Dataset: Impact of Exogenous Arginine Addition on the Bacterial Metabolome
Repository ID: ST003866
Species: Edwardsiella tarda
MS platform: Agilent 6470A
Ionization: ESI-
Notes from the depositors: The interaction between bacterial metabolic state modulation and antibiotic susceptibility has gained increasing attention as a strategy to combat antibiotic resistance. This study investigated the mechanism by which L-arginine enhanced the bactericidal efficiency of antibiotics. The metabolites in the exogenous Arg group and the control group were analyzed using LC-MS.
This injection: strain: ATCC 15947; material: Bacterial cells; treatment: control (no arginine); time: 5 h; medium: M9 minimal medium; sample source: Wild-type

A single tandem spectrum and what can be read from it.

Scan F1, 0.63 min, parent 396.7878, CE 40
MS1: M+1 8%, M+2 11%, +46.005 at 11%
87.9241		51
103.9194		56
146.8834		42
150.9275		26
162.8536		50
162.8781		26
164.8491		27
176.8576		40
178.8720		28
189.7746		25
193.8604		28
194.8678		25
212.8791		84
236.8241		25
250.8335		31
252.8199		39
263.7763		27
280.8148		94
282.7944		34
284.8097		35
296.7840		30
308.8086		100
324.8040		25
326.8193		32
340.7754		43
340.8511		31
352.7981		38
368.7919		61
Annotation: Likely inorganic or metal-containing ion.
